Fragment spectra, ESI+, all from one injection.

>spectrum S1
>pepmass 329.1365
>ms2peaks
223.0745 [999][C15H11O2+] 225.0898 [834][C15H13O2+] 199.0743 [742][C13H11O2+] 241.0849 [694][C15H13O3+] 225.0536 [563][C14H9O3+] 253.0852 [495][C16H13O3+]
197.0585 [374][C13H9O2+] 249.0902 [288][C17H13O2+] 267.1007 [256][C17H15O3+] 207.0796 [252][C15H11O+] 293.1160 [247][C19H17O3+] 149.0590 [193][C9H9O2+]
227.0687 [189][C14H11O3+] 224.0782 [164]
-> Likely formula C19H20O5 ([M+H]+, ion C19H21O5+). Estimated probability 0.87. Observed at 205 s.

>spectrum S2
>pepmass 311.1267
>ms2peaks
237.0902 [999][C16H13O2+] 219.0794 [392][C16H11O+] 211.0745 [366][C14H11O2+] 209.0952 [186][C15H13O+] 238.0934 [160] 241.0855 [131][C15H13O3+]
199.0750 [124][C13H11O2+] 191.0848 [123][C15H11+] 275.1058 [100][C19H15O2+] 194.0721 [92] 225.0900 [86][C15H13O2+] 195.0789 [85][C14H11O+]
223.0747 [80][C15H11O2+] 220.0838 [78]
-> Tentative composition C19H19O4+. Another ion of the same compound would help confirm this. Estimated probability 0.84. Observed at 207 s.

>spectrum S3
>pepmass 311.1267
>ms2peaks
237.0904 [999][C16H13O2+] 211.0747 [443][C14H11O2+] 219.0796 [431][C16H11O+] 209.0952 [206][C15H13O+] 238.0939 [165] 191.0848 [150][C15H11+]
199.0749 [141][C13H11O2+] 241.0850 [133][C15H13O3+] 194.0720 [112] 275.1061 [102][C19H15O2+] 183.0801 [95][C13H11O+] 195.0791 [92][C14H11O+]
220.0839 [85] 223.0741 [84][C15H11O2+]
-> Tentative composition C19H19O4+. Another ion of the same compound would help confirm this. Estimated probability 0.81. Observed at 208 s.

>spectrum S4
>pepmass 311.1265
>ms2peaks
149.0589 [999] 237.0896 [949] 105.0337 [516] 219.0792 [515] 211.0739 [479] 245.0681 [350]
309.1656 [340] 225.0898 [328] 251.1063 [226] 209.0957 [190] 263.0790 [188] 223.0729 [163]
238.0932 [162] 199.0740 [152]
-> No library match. No formula scored well. Mass differences fit C2H4O2 to 251.1063. Observed at 213 s.

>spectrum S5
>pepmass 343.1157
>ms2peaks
251.0691 [999][C16H11O3+] 225.0528 [870][C14H9O3+] 163.0746 [827][C10H11O2+] 105.0336 [763][C7H5O+] 199.0742 [680][C13H11O2+] 211.0737 [668][C14H11O2+]
239.0688 [600][C15H11O3+] 265.0845 [424][C17H13O3+] 241.0844 [320][C15H13O3+] 257.0812 [308][C15H13O4+] 181.0506 [235][C9H9O4+] 253.0832 [221][C16H13O3+]
255.0647 [207][C15H11O4+] 307.0959 [206][C19H15O4+]
-> Tentative composition C19H19O6+. Estimated probability 0.59. Observed at 215 s.

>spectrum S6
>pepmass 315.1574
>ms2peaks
211.0742 [999][C14H11O2+] 149.0588 [753][C9H9O2+] 133.0641 [413][C9H9O+] 199.0744 [385][C13H11O2+] 237.0896 [367][C16H13O2+] 105.0332 [308][C7H5O+]
225.0898 [305][C15H13O2+] 279.1359 [245][C19H19O2+] 131.0482 [232][C9H7O+] 132.0558 [225] 107.0484 [188][C7H7O+] 212.0784 [160]
253.1206 [127][C17H17O2+] 103.0538 [81][C8H7+]
-> Likely formula C19H22O4 ([M+H]+, ion C19H23O4+). Estimated probability 0.83. Observed at 225 s.
Candidates for C19H22O4 [M+H]+, with the chance of each: Oc1ccc2cc1Oc1ccc(cc1)CCC(O)CC(O)CC2 11%; something else 89%

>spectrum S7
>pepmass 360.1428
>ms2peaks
163.0749 [999][C10H11O2+] 105.0336 [758][C7H5O+] 237.0892 [434][C16H13O2+] 297.1111 [369][C18H17O4+] 279.0986 [271][C18H15O3+] 164.0767 [126]
238.0933 [102] 298.1187 [81] 153.0897 [78][C9H13O2+] 211.0750 [74][C14H11O2+] 181.0868 [66][C10H13O3+] 107.0499 [63][C7H7O+]
225.0934 [61] 181.0506 [60][C9H9O4+]
-> Tentative composition C19H22NO6+. Estimated probability 0.58. Observed at 228 s.

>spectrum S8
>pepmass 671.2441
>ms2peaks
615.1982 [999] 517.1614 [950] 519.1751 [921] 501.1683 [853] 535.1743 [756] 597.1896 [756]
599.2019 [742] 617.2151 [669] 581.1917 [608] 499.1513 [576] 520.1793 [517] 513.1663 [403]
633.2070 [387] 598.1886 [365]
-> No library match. No formula scored well. Mass differences fit 3 H2O to 617.2151. Observed at 234 s.

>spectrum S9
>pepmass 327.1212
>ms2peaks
225.0538 [999][C14H9O3+] 251.0696 [300][C16H11O3+] 267.1001 [272][C17H15O3+] 241.0839 [206][C15H13O3+] 223.0738 [188][C15H11O2+] 269.0788 [168][C16H13O4+]
213.0550 [165][C13H9O3+] 309.1102 [161][C19H17O4+] 226.0564 [123] 197.0581 [120][C13H9O2+] 327.1198 [103][C19H19O5+ precursor] 211.0750 [87][C14H11O2+]
225.0906 [71][C15H13O2+] 253.0847 [69][C16H13O3+]
-> The ion is C19H19O5+. This scan alone may not settle the call. Estimated probability 0.92. Observed at 236 s.

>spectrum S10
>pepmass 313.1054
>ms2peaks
149.0589 [999][C9H9O2+] 225.0897 [574][C15H13O2+] 105.0333 [406][C7H5O+] 253.0849 [385][C16H13O3+] 211.0741 [335][C14H11O2+] 197.0587 [278][C13H9O2+]
207.0800 [226][C15H11O+] 210.0660 [126] 237.0894 [111][C16H13O2+] 179.0837 [107][C14H11+] 199.0742 [91][C13H11O2+] 226.0943 [89]
197.0959 [73][C14H13O+] 223.0754 [69][C15H11O2+]
-> Likely formula C18H16O5 ([M+H]+, ion C18H17O5+). Estimated probability 0.81. Observed at 239 s.

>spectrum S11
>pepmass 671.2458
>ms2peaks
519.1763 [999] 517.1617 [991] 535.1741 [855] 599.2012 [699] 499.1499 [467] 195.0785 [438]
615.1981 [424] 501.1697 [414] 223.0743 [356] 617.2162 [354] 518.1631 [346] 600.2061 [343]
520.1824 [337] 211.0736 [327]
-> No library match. No formula scored well. Mass differences fit 3 H2O to 617.2162. Observed at 241 s.

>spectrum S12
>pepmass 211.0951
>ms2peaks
105.0332 [999][C7H5O+ benzoyl] 149.0591 [474][C9H9O2+ (piece *CCOC(=O)c1ccccc1)] 95.0489 [113][C6H7O+] 77.0386 [69][C6H5+ phenyl] 106.0366 [62] 150.0607 [30]
165.0677 [25] 105.0710 [19] 157.0552 [11] 133.0984 [10]
-> [M+H]+ of C11H14O4, probably 2-(2-Hydroxyethoxy)ethyl benzoate, O=C(OCCOCCO)c1ccccc1. Likely class: Benzene and substituted derivatives. Estimated probability 0.75. Observed at 244 s.
Candidates for C11H14O4 [M+H]+, with the chance of each: 2-(2-Hydroxyethoxy)ethyl benzoate, O=C(OCCOCCO)c1ccccc1 75%; something else 25%

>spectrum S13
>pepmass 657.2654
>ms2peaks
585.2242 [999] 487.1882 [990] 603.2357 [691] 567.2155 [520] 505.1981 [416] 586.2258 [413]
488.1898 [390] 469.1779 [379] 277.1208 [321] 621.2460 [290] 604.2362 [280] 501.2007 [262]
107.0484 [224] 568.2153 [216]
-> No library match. No formula scored well. Mass differences fit 2 H2O to 621.2460, 3 H2O to 603.2357. Observed at 247 s.

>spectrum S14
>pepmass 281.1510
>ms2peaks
107.0483 [999][C7H7O+] 211.0739 [543][C14H11O2+] 263.2100 [458] 132.0560 [411] 225.0923 [240][C15H13O2+] 133.0630 [199][C9H9O+]
279.1240 [185] 215.0220 [181] 199.0757 [167][C13H11O2+] 197.0599 [148][C13H9O2+] 131.0478 [147][C9H7O+] 237.0885 [130][C16H13O2+]
187.1128 [128][C13H15O+] 261.1194 [124]
-> Tentative composition C19H21O2+. This scan alone may not settle the call. Estimated probability 0.89. Observed at 248 s.

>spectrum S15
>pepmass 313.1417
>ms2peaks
211.0741 [999][C14H11O2+] 237.0896 [362][C16H13O2+] 107.0484 [274][C7H7O+] 277.1206 [223][C19H17O2+] 259.1102 [185][C19H15O+] 249.0898 [180][C17H13O2+]
133.0640 [176][C9H9O+] 149.0590 [173][C9H9O2+] 253.0843 [145][C16H13O3+] 212.0775 [129] 199.0739 [114][C13H11O2+] 262.0973 [113]
183.0792 [112][C13H11O+] 219.0794 [111][C16H11O+]
-> Likely formula C19H20O4 ([M+H]+, ion C19H21O4+). Estimated probability 0.80. Observed at 249 s.

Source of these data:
Organism or sample type: Homo sapiens
Mass spectrometer: maXis
Preparation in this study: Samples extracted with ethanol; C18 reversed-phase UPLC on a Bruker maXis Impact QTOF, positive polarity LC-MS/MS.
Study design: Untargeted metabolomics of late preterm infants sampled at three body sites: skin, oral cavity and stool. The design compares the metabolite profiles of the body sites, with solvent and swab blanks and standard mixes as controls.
Clinical group: healthy late preterm infant
Method: C18 RP-UPLC maXis Impact positive mode
Material: oral cavity swab
Tags: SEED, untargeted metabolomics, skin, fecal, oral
